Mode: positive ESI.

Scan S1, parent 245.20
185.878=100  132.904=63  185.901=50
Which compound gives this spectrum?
Likely inorganic or metal-containing ion. A better scan would help confirm this. Retention time: 0.2 min.

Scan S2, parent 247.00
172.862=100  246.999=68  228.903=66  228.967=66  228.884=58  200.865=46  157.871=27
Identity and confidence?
Likely inorganic or metal-containing ion. Retention time: 0.2 min.

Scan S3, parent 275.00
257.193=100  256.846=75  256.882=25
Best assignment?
Likely inorganic or metal-containing ion. A better scan would help confirm this. Retention time: 0.2 min.

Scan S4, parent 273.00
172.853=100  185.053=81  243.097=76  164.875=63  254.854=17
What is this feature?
Likely inorganic or metal-containing ion. A better scan would help confirm this. Retention time: 0.2 min.

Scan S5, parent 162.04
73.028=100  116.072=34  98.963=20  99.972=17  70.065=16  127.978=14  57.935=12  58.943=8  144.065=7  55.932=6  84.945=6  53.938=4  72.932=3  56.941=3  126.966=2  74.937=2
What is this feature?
Low-mass fragments fit 73.028 C3H5O2+. Retention time: 0.2 min.

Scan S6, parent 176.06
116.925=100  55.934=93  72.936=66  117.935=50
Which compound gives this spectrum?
Likely inorganic or metal-containing ion. A better scan would help confirm this. Retention time: 0.2 min.

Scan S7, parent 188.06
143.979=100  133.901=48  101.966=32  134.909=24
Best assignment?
Likely inorganic or metal-containing ion. A better scan would help confirm this. Retention time: 0.2 min.

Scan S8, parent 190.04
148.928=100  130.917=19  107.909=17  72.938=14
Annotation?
Likely inorganic or metal-containing ion. Retention time: 0.2 min.

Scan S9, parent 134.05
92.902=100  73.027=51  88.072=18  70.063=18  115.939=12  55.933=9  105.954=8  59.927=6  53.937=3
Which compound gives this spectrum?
Likely inorganic or metal-containing ion. A better scan would help confirm this. Retention time: 0.2 min.

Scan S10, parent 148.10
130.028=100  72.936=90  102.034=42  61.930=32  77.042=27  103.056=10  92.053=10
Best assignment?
Likely inorganic or metal-containing ion. A better scan would help confirm this. Retention time: 0.2 min.

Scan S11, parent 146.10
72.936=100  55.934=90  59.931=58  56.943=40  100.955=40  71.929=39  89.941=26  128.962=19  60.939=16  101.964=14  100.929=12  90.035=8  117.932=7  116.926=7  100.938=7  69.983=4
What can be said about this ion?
Likely inorganic or metal-containing ion. Retention time: 0.2 min.

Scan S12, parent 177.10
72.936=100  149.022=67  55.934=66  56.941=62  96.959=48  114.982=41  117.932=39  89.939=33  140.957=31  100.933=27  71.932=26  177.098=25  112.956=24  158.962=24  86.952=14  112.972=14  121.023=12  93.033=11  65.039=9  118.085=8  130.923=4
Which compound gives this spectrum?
Likely inorganic or metal-containing ion. Retention time: 0.2 min.

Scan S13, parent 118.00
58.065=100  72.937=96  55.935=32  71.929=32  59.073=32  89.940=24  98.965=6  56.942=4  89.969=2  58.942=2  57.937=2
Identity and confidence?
Likely inorganic or metal-containing ion. Retention time: 0.2 min.

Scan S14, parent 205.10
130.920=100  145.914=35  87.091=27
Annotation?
Likely inorganic or metal-containing ion. A better scan would help confirm this. Retention time: 0.2 min.

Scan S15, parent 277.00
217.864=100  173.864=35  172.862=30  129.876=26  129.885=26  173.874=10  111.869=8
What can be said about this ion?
Likely inorganic or metal-containing ion. Retention time: 0.2 min.

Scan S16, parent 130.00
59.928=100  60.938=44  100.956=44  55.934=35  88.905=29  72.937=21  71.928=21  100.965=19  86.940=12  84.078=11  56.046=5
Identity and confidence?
Likely inorganic or metal-containing ion. Retention time: 0.2 min.

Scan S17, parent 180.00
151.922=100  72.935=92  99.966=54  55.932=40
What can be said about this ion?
Likely inorganic or metal-containing ion. A better scan would help confirm this. Retention time: 0.2 min.

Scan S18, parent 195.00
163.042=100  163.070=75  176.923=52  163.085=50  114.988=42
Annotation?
Likely inorganic or metal-containing ion. A better scan would help confirm this. Retention time: 0.2 min.

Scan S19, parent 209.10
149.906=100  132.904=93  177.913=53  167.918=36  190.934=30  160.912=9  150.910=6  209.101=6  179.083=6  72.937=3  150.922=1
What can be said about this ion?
Likely inorganic or metal-containing ion. Retention time: 0.2 min.

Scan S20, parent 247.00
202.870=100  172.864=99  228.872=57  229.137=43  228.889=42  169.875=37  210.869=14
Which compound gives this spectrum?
Likely inorganic or metal-containing ion. Retention time: 0.2 min.

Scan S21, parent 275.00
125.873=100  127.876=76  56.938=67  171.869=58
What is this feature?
Likely inorganic or metal-containing ion. A better scan would help confirm this. Retention time: 0.2 min.

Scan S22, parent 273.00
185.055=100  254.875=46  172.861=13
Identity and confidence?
Likely inorganic or metal-containing ion. A better scan would help confirm this. Retention time: 0.2 min.

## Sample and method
Sample origin: Mus musculus
Instrument: ABI Sciex 5600 TripleTOF
Treatment: none (chow diet)
Genotype: Ahr heterozygous (Ahr+/-)
Material: serum
This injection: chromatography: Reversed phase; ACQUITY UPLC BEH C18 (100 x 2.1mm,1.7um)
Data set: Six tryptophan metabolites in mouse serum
